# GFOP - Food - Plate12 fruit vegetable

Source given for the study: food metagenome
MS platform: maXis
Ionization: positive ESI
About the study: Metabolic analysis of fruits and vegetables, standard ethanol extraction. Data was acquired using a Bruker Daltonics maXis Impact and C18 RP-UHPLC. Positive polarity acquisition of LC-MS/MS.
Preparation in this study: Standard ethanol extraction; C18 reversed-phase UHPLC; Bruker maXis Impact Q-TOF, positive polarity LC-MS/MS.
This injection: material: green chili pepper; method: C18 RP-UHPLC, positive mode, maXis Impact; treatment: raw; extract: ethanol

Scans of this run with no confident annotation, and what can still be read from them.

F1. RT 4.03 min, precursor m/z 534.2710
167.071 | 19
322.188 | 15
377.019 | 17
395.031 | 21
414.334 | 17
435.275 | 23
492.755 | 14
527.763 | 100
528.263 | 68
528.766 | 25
Unknown.

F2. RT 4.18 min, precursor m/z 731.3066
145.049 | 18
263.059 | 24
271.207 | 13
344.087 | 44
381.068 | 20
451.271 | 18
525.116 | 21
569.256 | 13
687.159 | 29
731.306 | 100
Unassigned.

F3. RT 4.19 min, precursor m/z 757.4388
161.132 | 17 "C12H17+"
253.194 | 31 "C19H25+"
271.204 | 51
289.216 | 71 "C19H29O2+"
290.220 | 14
451.268 | 100 "C25H39O7+"
452.271 | 36
595.383 | 56 "C33H55O9+"
596.384 | 25
757.431 | 38 "C39H65O14+ (precursor)"
[M+H]+ of C39H64O14; a weak lead is CC1CCC2(OC1)OC1CC3C4CC(OC5OC(CO)C(OC6OC(CO)C(O)C(O)C6O)C(O)C5O)C5CC(O)CCC5(C)C4CCC3(C)C1C2C or something close to it. Class: Steroids and steroid derivatives. Confidence 0.51.

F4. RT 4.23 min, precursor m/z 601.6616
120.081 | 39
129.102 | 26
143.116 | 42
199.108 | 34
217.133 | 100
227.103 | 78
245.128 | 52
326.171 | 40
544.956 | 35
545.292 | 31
By mass alone: 129.102 C6H13N2O+, 120.081 C8H10N+. Often a marker: 120.081 (phenylalanine immonium); isomers are possible.

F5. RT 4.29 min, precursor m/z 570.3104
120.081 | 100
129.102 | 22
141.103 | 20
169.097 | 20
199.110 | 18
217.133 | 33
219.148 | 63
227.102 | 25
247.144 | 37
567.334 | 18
By mass alone: 129.102 C6H13N2O+, 120.081 C8H10N+. Often a marker: 120.081 (phenylalanine immonium); isomers are possible.

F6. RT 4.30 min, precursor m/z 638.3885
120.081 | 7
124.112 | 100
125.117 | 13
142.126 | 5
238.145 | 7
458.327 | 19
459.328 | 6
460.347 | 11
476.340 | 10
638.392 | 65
By mass alone: 124.112 C8H14N+, 120.081 C8H10N+.

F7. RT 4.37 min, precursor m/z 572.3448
126.054 | 12 "C6H8NO2+"
169.134 | 38 "C9H17N2O+"
197.128 | 44 "C10H17N2O2+"
217.135 | 19
245.129 | 18 "C14H17N2O2+"
279.168 | 17
376.224 | 31 "C20H30N3O4+"
473.274 | 100 "C25H37N4O5+ (C5H9NO lost)"
474.280 | 32
572.345 | 17 "C30H46N5O6+ (precursor)"
[M+H]+ of C30H45N5O6; a weak lead is CC(C)CC(NC(=O)C(Cc1ccccc1)NC(=O)C1CCCN1C(=O)C1CCCN1C(=O)C(N)C(C)C)C(=O)O or something close to it. Class: Polypeptides. Confidence 0.54.
Chance of each structure for C30H45N5O6 [M+H]+: 54% CC(C)CC(NC(=O)C(Cc1ccccc1)NC(=O)C1CCCN1C(=O)C1CCCN1C(=O)C(N)C(C)C)C(=O)O | 5% CCC(C)C(NC(=O)C(Cc1ccccc1)NC(=O)C1CCCN1C(=O)C1CCCN1C(=O)C(N)C(C)C)C(=O)O (in silico) | 41% not listed

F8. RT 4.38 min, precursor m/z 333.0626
105.033 | 19 "C7H5O+"
149.059 | 100 "C9H9O2+"
150.063 | 11
172.091 | 7
333.063 | 31 "C12H14N4NaO4S+ (precursor)"
Likely Sulfadimethoxine, COc1cc(NS(=O)(=O)c2ccc(N)cc2)nc(OC)n1 (C12H14N4O4S, [M+Na]+). Class: Benzene and substituted derivatives. This ion alone may not settle the call. Confidence 0.74.

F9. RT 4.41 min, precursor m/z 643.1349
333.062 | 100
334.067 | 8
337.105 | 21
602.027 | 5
Tentative composition C24H28N8NaO8S2+. Confidence 0.79.

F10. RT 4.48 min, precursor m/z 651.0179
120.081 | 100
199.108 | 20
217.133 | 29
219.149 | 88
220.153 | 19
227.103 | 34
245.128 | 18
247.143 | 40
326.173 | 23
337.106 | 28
By mass alone: 120.081 C8H10N+. Often a marker: 120.081 (phenylalanine immonium); isomers are possible.

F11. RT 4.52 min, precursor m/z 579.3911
145.049 | 13 "C6H9O4+"
147.117 | 8 "C11H15+"
161.133 | 18 "C12H17+"
255.212 | 34
256.214 | 10
273.221 | 100 "C19H29O+"
274.224 | 28
279.039 | 11
417.334 | 16
560.395 | 7
Tentative composition C33H55O8+. This spectrum alone may not be enough to confirm it. Confidence 0.61.
Chance of each structure for C33H54O8 [M+H]+: 13% Timosaponin a1, CC1CCC2(OC1)OC1CC3C4CCC5CC(OC6OC(CO)C(O)C(O)C6O)CCC5(C)C4CCC3(C)C1C2C | 87% not listed

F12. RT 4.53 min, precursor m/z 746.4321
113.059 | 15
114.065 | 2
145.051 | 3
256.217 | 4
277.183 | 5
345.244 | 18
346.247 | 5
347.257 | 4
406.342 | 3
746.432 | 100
By mass alone: 145.051 C7H5N4+.

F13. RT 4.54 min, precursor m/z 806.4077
120.081 | 13 "C8H10N+"
169.098 | 36
227.102 | 49
326.170 | 47 "C15H24N3O5+"
463.186 | 35 "C26H27N2O6+"
491.250 | 90 "C24H35N4O7+"
492.252 | 27
613.339 | 13
641.329 | 24
806.408 | 100 "C41H56N7O10+ (precursor)"
[M+H]+ of C41H55N7O10; probably CC(N)C(=O)N1CCCC1C(=O)NC(Cc1ccccc1)C(=O)N1CCCC1C(=O)NC(CCC(=O)O)C(=O)NC(C(=O)NC(Cc1ccccc1)C(=O)O)C(C)C or a near isomer. Confidence 0.72.
Chance of each structure for C41H55N7O10 [M+H]+: 72% CC(N)C(=O)N1CCCC1C(=O)NC(Cc1ccccc1)C(=O)N1CCCC1C(=O)NC(CCC(=O)O)C(=O)NC(C(=O)NC(Cc1ccccc1)C(=O)O)C(C)C | 28% not listed

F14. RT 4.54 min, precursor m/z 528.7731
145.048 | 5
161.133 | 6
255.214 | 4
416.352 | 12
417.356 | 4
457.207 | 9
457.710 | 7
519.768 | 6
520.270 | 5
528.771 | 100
By mass alone: 161.133 C12H17+.

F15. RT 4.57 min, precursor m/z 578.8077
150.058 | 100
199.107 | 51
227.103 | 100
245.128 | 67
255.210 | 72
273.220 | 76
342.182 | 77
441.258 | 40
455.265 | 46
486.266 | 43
Unassigned.
